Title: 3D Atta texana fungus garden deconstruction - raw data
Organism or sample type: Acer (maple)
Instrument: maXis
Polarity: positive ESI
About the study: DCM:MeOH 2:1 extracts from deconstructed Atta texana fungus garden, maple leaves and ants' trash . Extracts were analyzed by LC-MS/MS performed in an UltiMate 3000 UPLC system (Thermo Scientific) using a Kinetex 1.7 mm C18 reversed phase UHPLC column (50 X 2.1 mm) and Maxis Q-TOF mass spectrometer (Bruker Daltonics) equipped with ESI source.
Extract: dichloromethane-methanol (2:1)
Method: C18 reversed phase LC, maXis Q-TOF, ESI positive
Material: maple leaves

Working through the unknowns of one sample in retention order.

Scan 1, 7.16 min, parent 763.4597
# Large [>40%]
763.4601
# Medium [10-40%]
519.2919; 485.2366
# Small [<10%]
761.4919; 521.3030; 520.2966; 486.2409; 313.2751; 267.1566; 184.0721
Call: Ion C40H68NaO12+, likely [M+Na]+ of C40H68O12; structure open.
Assigned peaks: m/z 267.1566 C13H24NaO4+ | m/z 313.2751 C19H37O3+ | m/z 519.2919 C27H44NaO8+ | m/z 763.4601 C40H68NaO12+ (precursor)

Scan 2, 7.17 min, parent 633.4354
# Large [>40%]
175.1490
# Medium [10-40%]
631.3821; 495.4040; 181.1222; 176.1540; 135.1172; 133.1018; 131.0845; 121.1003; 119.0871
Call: Ion formula probably C37H61O8+.
Assigned peaks: m/z 133.1018 C10H13+ | m/z 135.1172 C10H15+ | m/z 175.1490 C13H19+ | m/z 181.1222 C11H17O2+ | m/z 495.4040 C30H55O5+

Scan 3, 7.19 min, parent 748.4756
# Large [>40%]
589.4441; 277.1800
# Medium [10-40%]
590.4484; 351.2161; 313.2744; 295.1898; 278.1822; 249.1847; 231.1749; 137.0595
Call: Ion formula probably C38H71NO11P+.
Assigned peaks: m/z 137.0595 C8H9O2+ | m/z 231.1749 C16H23O+ | m/z 249.1847 C16H25O2+ | m/z 277.1800 C17H25O3+ | m/z 295.1898 C17H27O4+ | m/z 313.2744 C19H37O3+ | m/z 351.2161 C20H31O5+ | m/z 589.4441 C36H61O6+

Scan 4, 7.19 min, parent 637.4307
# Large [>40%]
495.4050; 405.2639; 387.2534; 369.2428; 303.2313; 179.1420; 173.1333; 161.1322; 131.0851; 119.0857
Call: Ion formula probably C36H61O9+.
Assigned peaks: m/z 119.0857 C9H11+ | m/z 131.0851 C10H11+ | m/z 161.1322 C12H17+ | m/z 173.1333 C13H17+ | m/z 303.2313 C20H31O2+ | m/z 387.2534 C24H35O4+ | m/z 405.2639 C24H37O5+ | m/z 495.4050 C30H55O5+

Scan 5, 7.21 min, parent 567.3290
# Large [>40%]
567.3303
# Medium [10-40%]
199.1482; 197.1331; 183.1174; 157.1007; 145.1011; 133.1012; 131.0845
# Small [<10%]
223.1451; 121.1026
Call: Ion formula probably C32H48NaO7+.
Assigned peaks: m/z 133.1012 C10H13+ | m/z 145.1011 C11H13+ | m/z 157.1007 C12H13+ | m/z 183.1174 C14H15+ | m/z 197.1331 C15H17+ | m/z 199.1482 C15H19+ | m/z 567.3303 C32H48NaO7+ (precursor)

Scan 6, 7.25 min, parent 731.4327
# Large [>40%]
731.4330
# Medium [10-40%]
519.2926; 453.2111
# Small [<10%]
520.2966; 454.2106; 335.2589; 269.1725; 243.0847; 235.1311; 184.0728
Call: Ion formula probably C39H64NaO11+.
Assigned peaks: m/z 235.1311 C12H20NaO3+ | m/z 243.0847 C9H16NaO6+ | m/z 269.1725 C13H26NaO4+ | m/z 335.2589 C21H35O3+ | m/z 519.2926 C27H44NaO8+ | m/z 731.4330 C39H64NaO11+ (precursor)

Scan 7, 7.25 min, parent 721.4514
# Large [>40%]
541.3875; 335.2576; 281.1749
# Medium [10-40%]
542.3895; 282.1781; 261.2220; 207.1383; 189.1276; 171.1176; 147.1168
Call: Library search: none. No confident formula. Losses from the precursor: C6H12O6 to 541.3875. Small ions: 171.1176 C13H15+, 147.1168 C11H15+.

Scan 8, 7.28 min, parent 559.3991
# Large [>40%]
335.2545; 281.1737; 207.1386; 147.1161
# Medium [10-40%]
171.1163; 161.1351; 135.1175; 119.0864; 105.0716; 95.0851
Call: Ion formula probably C34H55O6+. A better scan would help confirm this.

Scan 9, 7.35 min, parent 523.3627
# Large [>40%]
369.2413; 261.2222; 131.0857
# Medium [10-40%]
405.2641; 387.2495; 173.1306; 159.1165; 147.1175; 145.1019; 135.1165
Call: Ion formula probably C30H51O7+.
Assigned peaks: m/z 131.0857 C10H11+ | m/z 135.1165 C10H15+ | m/z 145.1019 C11H13+ | m/z 147.1175 C11H15+ | m/z 159.1165 C12H15+ | m/z 261.2222 C18H29O+ | m/z 405.2641 C24H37O5+

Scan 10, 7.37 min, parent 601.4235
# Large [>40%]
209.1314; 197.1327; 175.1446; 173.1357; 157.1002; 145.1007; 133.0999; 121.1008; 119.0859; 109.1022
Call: Composition C40H57O4+; not identified further. A better scan would help confirm this.
Assigned peaks: m/z 109.1022 C8H13+ | m/z 119.0859 C9H11+ | m/z 121.1008 C9H13+ | m/z 145.1007 C11H13+ | m/z 197.1327 C15H17+
Ranked candidates for C40H56O4 [M+H]+: 9'-cis-neoxanthin, CC(C=C=C1C(C)(C)CC(O)CC1(C)O)=CC=CC(C)=CC=CC=C(C)C=CC=C(C)C=CC12OC1(C)CC(O)CC2(C)C 22% | Nostoxanthin, CC(C=CC=C(C)C=CC1=C(C)CC(O)C(O)C1(C)C)=CC=CC=C(C)C=CC=C(C)C=CC1=C(C)CC(O)C(O)C1(C)C 4% | luteoxanthin, CC(C=CC=C(C)C=CC12OC1(C)CC(O)CC2(C)C)=CC=CC=C(C)C=CC=C(C)C1C=C2C(C)(C)CC(O)CC2(C)O1 3% | not listed 71%

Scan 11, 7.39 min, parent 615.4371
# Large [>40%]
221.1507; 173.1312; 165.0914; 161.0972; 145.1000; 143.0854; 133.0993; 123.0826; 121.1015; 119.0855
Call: Ion formula probably C41H59O4+. A better scan would help confirm this.

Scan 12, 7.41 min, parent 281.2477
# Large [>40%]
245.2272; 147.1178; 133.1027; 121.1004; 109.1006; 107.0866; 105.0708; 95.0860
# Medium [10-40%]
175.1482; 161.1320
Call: A weak lead: FA 18:2, C18H32O2, [M+H]+. A better scan would help confirm this.
Assigned peaks: m/z 95.0860 C7H11+ | m/z 105.0708 C8H9+ | m/z 107.0866 C8H11+ | m/z 109.1006 C8H13+ | m/z 121.1004 C9H13+ | m/z 147.1178 C11H15+ | m/z 245.2272 C18H29+ loss of 2 H2O

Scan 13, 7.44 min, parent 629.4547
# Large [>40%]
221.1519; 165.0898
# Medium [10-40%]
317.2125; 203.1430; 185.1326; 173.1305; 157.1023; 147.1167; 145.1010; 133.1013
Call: Ion formula probably C42H61O4+. A better scan would help confirm this.

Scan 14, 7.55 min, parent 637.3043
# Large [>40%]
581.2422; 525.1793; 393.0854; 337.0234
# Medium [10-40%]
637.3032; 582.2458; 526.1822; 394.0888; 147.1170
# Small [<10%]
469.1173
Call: Ion formula probably C33H51O8P2+.
Assigned peaks: m/z 147.1170 C11H15+ | m/z 337.0234 C11H15O8P2+ | m/z 393.0854 C15H23O8P2+ | m/z 469.1173 C21H27O8P2+ | m/z 525.1793 C25H35O8P2+ | m/z 581.2422 C29H43O8P2+ loss of C4H8 | m/z 637.3032 C33H51O8P2+ (precursor)
Ranked candidates for C33H50O8P2 [M+H]+: CC(C)(C)c1ccc(OP2(=O)OCC3(CO2)COP(=O)(Oc2ccc(C(C)(C)C)cc2C(C)(C)C)OC3)c(C(C)(C)C)c1 47% | not listed 53%

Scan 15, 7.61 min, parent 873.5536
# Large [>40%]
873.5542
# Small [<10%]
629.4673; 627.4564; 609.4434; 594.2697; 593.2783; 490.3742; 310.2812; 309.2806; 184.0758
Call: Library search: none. No confident formula.

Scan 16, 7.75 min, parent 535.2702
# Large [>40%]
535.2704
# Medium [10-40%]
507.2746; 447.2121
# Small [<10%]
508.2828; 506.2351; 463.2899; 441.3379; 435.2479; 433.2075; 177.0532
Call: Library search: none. No confident formula.

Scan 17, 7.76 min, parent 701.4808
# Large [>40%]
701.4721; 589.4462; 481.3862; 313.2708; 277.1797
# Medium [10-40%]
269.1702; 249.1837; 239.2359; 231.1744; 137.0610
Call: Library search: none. No confident formula.

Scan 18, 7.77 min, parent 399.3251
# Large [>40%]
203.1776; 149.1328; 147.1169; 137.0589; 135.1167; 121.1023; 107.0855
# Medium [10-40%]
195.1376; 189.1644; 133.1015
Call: Ion formula probably C27H43O2+.
Assigned peaks: m/z 107.0855 C8H11+ | m/z 121.1023 C9H13+ | m/z 133.1015 C10H13+ | m/z 135.1167 C10H15+ | m/z 137.0589 C8H9O2+ | m/z 147.1169 C11H15+ | m/z 149.1328 C11H17+ | m/z 189.1644 C14H21+ | m/z 195.1376 C12H19O2+

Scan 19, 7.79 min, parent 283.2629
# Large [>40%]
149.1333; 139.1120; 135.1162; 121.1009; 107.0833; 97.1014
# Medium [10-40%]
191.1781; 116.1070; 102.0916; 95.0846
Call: Composition C18H35O2+; not identified further. A better scan would help confirm this. Much of the strong signal is not assigned to this ion.

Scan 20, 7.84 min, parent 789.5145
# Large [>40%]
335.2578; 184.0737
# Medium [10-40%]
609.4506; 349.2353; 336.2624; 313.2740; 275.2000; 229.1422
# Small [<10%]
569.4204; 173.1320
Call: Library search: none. No confident formula. Losses from the precursor: C6H12O6 to 609.4506. Small ions: 173.1320 C13H17+.

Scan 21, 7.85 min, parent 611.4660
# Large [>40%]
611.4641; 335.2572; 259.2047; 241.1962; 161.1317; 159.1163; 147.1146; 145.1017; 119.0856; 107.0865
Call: Ion C39H63O5+, likely [M+H]+ of C39H62O5; structure open.
Assigned peaks: m/z 107.0865 C8H11+ | m/z 119.0856 C9H11+ | m/z 145.1017 C11H13+ | m/z 159.1163 C12H15+ | m/z 241.1962 C18H25+ | m/z 259.2047 C18H27O+ | m/z 335.2572 C21H35O3+ | m/z 611.4641 C39H63O5+ (precursor)

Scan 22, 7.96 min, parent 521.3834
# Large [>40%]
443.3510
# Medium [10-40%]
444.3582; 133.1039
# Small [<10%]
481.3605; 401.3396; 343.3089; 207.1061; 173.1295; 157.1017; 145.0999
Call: Ion C31H53O6+, likely [M+H]+ of C31H52O6; structure open.
Assigned peaks: m/z 157.1017 C12H13+ | m/z 443.3510 C29H47O3+ loss of C2H6O3 | m/z 444.3582 C29H48O3+•

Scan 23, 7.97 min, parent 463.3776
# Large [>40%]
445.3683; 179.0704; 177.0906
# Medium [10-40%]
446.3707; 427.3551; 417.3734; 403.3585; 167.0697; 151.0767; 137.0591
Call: Ion C29H51O4+, likely [M+H]+ of C29H50O4; structure open.
Assigned peaks: m/z 137.0591 C8H9O2+ | m/z 167.0697 C9H11O3+ | m/z 177.0906 C11H13O2+ | m/z 179.0704 C10H11O3+ | m/z 403.3585 C27H47O2+ loss of C2H4O2 | m/z 417.3734 C28H49O2+ loss of CH2O2 | m/z 445.3683 C29H49O3+ loss of H2O
Ranked candidates for C29H50O4 [M+H]+: Alpha-Tocospiro A, CC(=O)C1(O)C(C)=C(C)C(=O)C12CCC(C)(CCCC(C)CCCC(C)CCCC(C)C)O2 6% | CC(=O)C12OC(C)(CCCC(C)CCCC(C)CCCC(C)C)CCC1(O)C(=O)C(C)=C2C 4% | CC1=C2CCC(C)(CCCC(C)CCCC(C)CCCC(C)C)OC23OC3(C)C(C)(O)C1=O 4% | CC1=C(C)C(=O)C2(CCC(C)(O)CCCC(C)CCCC(C)CCCC(C)C)OC2(C)C1=O 3% | not listed 83%

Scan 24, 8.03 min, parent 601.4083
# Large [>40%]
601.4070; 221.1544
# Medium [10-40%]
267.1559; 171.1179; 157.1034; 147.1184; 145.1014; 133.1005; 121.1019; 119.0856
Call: Ion formula probably C36H57O7+.

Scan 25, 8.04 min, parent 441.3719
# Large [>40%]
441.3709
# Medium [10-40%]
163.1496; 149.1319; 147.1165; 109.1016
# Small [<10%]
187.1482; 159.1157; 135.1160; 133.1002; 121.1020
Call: Composition C30H49O2+; not identified further.

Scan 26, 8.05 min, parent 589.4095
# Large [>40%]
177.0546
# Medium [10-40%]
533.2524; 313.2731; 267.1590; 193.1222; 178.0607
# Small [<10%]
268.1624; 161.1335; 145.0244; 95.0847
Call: Ion formula probably C35H57O7+.
Assigned peaks: m/z 95.0847 C7H11+ | m/z 161.1335 C12H17+ | m/z 177.0546 C10H9O3+ | m/z 193.1222 C12H17O2+ | m/z 267.1590 C15H23O4+ | m/z 313.2731 C19H37O3+

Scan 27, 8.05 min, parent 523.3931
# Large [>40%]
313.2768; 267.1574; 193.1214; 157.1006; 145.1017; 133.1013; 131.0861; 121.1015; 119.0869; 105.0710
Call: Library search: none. No confident formula. Small ions: 157.1006 C12H13+, 145.1017 C11H13+, 133.1013 C10H13+, 131.0861 C10H11+, 121.1015 C9H13+.

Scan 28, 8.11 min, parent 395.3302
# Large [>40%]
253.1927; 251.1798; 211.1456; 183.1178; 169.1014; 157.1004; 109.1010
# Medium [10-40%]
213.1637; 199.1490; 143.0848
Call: Ion formula probably C28H43O+. Another ion of the same compound would help confirm this.

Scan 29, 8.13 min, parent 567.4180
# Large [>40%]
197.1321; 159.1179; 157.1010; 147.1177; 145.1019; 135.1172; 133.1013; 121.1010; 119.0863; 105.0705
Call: Ion C40H55O2+, likely [M+H]+ of C40H54O2; structure open. Likely class: Prenol lipids.
Assigned peaks: m/z 105.0705 C8H9+ | m/z 119.0863 C9H11+ | m/z 121.1010 C9H13+ | m/z 133.1013 C10H13+ | m/z 135.1172 C10H15+ | m/z 145.1019 C11H13+ | m/z 147.1177 C11H15+ | m/z 157.1010 C12H13+ | m/z 159.1179 C12H15+ | m/z 197.1321 C15H17+
Ranked candidates for C40H54O2 [M+H]+: Diatoxanthin, CC(C#CC1=C(C)CC(O)CC1(C)C)=CC=CC(C)=CC=CC=C(C)C=CC=C(C)C=CC1=C(C)CC(O)CC1(C)C 10% | not listed 90%

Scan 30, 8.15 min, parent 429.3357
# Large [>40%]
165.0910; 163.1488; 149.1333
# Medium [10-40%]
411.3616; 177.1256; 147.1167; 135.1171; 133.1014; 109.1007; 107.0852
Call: Ion C28H45O3+, likely [M+H]+ of C28H44O3; structure open.
Assigned peaks: m/z 107.0852 C8H11+ | m/z 109.1007 C8H13+ | m/z 133.1014 C10H13+ | m/z 135.1171 C10H15+ | m/z 147.1167 C11H15+ | m/z 149.1333 C11H17+ | m/z 163.1488 C12H19+ | m/z 165.0910 C10H13O2+

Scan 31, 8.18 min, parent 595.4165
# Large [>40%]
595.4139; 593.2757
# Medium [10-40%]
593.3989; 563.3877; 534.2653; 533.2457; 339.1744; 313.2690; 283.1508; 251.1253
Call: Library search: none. No confident formula.

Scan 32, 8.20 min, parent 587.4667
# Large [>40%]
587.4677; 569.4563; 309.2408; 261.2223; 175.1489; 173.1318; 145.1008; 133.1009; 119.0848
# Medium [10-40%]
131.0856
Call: Ion formula probably C37H63O5+.
Assigned peaks: m/z 119.0848 C9H11+ | m/z 131.0856 C10H11+ | m/z 133.1009 C10H13+ | m/z 145.1008 C11H13+ | m/z 173.1318 C13H17+ | m/z 175.1489 C13H19+ | m/z 261.2223 C18H29O+ | m/z 569.4563 C37H61O4+ loss of H2O | m/z 587.4677 C37H63O5+ (precursor)

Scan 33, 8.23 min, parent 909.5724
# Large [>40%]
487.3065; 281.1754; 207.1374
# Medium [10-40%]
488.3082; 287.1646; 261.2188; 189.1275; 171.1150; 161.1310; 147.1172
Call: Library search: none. No confident formula. Small ions: 147.1172 C11H15+.

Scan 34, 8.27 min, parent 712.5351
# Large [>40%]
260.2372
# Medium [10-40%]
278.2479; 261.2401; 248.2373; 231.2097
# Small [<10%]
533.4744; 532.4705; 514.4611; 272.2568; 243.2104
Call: A weak lead: HexCer 34:3;O3, C40H73NO9, [M+H]+.
Assigned peaks: m/z 243.2104 C18H27+ | m/z 248.2373 C17H30N+ | m/z 260.2372 C18H30N+ | m/z 278.2479 C18H32NO+ | m/z 514.4611 C34H60NO2+
